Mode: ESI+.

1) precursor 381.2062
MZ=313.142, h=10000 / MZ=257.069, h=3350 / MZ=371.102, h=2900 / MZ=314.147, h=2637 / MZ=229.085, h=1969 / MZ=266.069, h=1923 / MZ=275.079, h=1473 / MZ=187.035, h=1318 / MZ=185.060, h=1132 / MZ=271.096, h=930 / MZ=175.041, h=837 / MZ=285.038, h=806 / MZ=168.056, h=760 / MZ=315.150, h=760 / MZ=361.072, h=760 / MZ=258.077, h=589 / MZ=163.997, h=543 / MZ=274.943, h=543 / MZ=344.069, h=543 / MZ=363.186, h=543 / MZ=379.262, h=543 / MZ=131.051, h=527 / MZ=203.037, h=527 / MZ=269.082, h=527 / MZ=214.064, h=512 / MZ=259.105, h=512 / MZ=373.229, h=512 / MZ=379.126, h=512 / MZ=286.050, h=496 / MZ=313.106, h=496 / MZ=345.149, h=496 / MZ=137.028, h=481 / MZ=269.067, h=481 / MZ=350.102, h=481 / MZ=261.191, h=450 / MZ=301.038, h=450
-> Tentative composition C24H29O4+. Eluted at 293 s.

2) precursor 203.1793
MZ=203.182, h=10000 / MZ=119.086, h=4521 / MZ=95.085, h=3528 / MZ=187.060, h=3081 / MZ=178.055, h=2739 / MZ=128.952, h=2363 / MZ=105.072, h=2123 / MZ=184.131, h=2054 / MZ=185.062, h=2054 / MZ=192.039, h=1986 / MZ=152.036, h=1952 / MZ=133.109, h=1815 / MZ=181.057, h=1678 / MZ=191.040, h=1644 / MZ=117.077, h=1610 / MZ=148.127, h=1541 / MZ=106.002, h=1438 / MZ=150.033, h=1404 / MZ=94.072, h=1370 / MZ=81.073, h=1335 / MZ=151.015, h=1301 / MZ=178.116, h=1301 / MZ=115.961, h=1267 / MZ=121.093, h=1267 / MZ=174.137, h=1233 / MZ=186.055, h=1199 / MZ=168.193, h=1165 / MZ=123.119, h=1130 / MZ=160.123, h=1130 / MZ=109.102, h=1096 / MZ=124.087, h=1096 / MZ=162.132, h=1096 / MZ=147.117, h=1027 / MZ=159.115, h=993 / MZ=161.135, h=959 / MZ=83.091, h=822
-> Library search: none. No confident formula. Neutral losses: C4H8 to 147.117. Low-mass fragments fit 119.086 C9H11+, 109.102 C8H13+, 95.085 C7H11+. Eluted at 294 s.

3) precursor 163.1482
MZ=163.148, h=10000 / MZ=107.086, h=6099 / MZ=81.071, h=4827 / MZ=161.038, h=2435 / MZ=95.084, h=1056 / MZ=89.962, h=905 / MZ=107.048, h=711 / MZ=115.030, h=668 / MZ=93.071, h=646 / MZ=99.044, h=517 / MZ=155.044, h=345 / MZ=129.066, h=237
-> Composition C12H19+; not identified further. This scan alone may not settle the call. Eluted at 296 s.

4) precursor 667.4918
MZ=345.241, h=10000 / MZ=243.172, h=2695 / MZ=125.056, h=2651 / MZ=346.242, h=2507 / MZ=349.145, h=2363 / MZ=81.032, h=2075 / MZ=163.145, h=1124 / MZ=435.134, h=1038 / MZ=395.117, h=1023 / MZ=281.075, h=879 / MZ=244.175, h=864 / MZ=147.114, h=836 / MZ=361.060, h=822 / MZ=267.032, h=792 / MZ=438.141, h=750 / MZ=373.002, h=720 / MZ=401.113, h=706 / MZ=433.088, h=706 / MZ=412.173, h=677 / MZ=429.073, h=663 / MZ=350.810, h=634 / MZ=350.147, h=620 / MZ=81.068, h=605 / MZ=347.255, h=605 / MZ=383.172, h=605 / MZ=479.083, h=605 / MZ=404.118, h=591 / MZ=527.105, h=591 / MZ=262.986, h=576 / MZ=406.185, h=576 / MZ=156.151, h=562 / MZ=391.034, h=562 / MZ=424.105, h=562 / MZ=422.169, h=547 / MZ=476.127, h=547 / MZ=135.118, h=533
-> Tentative composition C40H68NaO6+. (p = 0.59). Eluted at 296 s.

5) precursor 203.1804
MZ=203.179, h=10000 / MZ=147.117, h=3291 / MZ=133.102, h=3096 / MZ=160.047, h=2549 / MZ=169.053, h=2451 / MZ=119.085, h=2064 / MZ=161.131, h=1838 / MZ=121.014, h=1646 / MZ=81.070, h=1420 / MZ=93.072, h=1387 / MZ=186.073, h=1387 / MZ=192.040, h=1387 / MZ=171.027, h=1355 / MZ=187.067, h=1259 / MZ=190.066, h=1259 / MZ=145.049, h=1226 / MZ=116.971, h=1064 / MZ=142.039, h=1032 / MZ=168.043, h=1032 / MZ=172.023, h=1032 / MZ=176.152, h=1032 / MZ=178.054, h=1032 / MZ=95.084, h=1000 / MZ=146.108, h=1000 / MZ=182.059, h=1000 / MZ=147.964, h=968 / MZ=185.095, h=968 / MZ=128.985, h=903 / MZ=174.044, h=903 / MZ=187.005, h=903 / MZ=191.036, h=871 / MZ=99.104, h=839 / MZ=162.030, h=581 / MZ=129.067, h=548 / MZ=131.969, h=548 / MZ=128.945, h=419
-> Composition C15H23+; not identified further. This scan alone may not settle the call. Some main peaks are unassigned, so the spectrum may be mixed. Eluted at 296 s.

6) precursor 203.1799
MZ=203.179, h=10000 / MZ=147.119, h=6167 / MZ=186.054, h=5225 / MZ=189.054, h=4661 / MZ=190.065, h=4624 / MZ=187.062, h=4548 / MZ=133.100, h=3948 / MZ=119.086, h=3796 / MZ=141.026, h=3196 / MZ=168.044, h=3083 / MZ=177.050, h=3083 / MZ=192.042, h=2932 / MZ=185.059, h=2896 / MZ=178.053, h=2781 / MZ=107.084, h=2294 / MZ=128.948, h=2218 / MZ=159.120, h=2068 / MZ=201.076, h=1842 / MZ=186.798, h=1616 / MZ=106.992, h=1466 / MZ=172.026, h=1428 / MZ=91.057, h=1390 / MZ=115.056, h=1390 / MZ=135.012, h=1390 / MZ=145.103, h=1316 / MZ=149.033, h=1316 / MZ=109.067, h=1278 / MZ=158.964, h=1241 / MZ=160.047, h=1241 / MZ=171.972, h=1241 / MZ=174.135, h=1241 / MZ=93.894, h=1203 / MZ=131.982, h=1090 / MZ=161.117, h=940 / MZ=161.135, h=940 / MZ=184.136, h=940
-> Composition C15H23+; not identified further. This scan alone may not settle the call. Some main peaks are unassigned, so the spectrum may be mixed. Eluted at 297 s.

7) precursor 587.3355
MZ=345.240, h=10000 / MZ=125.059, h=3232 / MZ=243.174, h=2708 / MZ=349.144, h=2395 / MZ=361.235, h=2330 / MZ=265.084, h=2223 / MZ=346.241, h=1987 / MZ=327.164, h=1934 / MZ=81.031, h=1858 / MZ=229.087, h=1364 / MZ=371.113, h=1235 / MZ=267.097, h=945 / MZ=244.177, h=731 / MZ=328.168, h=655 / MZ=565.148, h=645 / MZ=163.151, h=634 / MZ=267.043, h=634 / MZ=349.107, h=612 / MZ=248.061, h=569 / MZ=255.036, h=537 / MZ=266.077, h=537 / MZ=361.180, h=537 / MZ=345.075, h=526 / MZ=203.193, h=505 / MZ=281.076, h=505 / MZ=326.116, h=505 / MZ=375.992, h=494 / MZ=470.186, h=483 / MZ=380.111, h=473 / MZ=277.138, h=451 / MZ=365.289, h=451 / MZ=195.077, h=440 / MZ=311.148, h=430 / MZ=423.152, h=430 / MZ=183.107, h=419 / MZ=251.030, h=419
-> Likely formula C35H48O6 ([M+Na]+, ion C35H48NaO6+). This scan alone may not settle the call. (p = 0.82). Eluted at 298 s.

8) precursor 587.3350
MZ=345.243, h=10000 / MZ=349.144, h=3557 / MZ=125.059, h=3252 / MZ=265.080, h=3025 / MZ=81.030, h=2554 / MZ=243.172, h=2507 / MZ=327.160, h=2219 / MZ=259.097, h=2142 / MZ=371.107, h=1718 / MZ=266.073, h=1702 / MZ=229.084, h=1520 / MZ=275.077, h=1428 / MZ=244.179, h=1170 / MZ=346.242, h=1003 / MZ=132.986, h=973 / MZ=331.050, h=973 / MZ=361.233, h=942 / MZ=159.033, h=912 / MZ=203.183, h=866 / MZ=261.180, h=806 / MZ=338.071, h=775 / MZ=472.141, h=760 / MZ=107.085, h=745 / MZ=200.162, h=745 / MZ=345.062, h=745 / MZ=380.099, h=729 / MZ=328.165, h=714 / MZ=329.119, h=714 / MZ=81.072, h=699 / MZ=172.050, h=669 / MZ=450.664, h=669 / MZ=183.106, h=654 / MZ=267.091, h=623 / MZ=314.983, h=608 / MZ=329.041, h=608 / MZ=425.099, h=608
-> Likely formula C35H48O6 ([M+Na]+, ion C35H48NaO6+). (p = 0.82). Eluted at 299 s.

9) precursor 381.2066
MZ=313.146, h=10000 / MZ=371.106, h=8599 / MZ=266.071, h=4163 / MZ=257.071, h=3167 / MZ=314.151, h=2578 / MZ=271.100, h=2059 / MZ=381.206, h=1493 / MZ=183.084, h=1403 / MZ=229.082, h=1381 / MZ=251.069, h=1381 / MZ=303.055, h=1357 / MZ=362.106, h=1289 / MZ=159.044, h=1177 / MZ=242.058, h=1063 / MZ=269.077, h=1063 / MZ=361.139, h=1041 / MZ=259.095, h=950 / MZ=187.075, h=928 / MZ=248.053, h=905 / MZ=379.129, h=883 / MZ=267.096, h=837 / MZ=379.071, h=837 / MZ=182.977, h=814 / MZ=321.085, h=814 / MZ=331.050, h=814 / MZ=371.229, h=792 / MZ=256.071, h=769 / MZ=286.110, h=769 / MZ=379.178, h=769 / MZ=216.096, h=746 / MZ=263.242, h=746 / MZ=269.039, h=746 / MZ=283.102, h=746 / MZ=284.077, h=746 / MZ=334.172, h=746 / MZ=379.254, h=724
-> Tentative composition C24H29O4+. This scan alone may not settle the call. Some main peaks are unassigned, so the spectrum may be mixed. Eluted at 299 s.

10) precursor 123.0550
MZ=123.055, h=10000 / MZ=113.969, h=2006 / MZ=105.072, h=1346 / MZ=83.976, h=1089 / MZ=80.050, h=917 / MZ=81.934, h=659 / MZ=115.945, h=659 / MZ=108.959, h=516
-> Tentative composition C6H7N2O+. This scan alone may not settle the call. Eluted at 299 s.

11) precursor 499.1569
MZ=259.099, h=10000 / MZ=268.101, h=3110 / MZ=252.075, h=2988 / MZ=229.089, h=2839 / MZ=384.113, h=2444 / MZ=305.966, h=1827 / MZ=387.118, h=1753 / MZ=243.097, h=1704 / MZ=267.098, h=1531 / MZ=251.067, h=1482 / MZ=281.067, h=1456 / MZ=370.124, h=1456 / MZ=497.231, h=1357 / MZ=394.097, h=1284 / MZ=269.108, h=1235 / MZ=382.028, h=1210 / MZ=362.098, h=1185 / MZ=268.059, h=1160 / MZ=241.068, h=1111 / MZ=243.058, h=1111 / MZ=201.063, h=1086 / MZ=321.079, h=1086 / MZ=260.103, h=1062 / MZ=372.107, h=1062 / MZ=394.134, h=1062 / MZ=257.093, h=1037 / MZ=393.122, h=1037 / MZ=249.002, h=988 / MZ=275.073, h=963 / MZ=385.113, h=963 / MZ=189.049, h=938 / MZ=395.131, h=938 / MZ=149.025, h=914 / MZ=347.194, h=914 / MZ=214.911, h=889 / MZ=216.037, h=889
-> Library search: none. Candidate ion formulas, none certain: C21H27N2O12+ (score 0.10, explains 91%). Eluted at 299 s.

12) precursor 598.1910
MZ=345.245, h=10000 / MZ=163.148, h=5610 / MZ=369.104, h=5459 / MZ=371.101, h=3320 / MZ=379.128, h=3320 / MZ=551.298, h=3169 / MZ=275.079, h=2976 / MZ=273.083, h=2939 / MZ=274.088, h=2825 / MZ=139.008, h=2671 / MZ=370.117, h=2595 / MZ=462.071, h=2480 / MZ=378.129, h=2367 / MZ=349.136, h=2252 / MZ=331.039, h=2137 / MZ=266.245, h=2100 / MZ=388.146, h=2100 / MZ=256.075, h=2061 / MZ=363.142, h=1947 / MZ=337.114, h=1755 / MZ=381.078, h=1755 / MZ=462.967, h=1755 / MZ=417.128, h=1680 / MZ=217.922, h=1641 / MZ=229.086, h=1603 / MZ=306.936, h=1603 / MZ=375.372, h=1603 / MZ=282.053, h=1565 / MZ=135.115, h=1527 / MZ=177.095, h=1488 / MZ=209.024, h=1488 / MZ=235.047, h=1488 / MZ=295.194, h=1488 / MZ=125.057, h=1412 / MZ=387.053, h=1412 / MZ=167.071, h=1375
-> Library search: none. No confident formula. Low-mass fragments fit 167.071 C9H11O3+, 163.148 C12H19+. Eluted at 300 s.

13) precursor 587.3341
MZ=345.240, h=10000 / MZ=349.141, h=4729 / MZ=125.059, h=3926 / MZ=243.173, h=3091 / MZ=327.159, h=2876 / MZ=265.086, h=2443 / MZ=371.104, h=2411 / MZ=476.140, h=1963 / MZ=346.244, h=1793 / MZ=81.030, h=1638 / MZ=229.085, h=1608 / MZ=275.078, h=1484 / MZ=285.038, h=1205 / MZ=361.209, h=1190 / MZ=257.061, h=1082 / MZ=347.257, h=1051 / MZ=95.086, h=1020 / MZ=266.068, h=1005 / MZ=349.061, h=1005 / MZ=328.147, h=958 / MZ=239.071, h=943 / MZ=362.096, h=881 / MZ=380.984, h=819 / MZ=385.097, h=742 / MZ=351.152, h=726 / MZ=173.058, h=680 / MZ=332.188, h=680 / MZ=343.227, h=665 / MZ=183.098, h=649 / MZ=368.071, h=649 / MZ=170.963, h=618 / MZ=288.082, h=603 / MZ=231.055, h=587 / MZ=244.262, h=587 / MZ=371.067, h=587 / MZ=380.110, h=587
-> Fragment formulas: 349.141 C20H22NaO4+, 345.240 C20H34NaO3+, 327.159 C20H23O4+, 125.059 C7H9O2+. Likely formula C35H48O6 ([M+Na]+, ion C35H48NaO6+). (p = 0.83). Eluted at 301 s.

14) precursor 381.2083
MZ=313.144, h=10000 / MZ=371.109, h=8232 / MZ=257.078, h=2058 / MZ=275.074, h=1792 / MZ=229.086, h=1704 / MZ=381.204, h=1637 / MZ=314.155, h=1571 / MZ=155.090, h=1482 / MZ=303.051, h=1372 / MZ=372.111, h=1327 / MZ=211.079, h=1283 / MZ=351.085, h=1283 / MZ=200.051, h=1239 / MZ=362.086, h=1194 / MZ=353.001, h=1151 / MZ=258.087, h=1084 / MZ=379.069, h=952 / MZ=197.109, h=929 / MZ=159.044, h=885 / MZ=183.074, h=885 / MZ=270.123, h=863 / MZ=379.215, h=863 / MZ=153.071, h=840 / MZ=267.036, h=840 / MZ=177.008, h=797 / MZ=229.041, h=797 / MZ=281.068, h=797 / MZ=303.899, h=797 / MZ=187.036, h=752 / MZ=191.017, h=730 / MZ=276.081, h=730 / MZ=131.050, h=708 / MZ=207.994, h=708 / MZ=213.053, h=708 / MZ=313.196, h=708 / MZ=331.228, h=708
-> Tentative composition C24H29O4+. This scan alone may not settle the call. Some main peaks are unassigned, so the spectrum may be mixed. Eluted at 301 s.

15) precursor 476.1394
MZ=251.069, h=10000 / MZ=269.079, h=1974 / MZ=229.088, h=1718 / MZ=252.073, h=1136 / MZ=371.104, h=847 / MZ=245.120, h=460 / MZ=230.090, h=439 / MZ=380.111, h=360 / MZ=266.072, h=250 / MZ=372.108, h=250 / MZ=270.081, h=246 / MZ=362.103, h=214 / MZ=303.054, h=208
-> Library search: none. No confident formula. Eluted at 302 s.

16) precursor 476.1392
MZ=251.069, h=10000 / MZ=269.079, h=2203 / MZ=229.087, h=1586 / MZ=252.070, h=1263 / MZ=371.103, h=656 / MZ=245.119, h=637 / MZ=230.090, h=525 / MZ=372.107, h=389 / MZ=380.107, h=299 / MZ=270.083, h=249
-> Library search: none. No confident formula. Eluted at 303 s.

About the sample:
Source: Citrus sinensis
Instrument: maXis 4G
Study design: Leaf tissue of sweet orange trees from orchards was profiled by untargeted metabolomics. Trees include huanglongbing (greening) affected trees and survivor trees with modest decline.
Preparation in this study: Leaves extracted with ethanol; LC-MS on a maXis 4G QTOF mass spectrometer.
Method: maXis 4G LC-MS
Extract: ethanol
Material: leaf
Project: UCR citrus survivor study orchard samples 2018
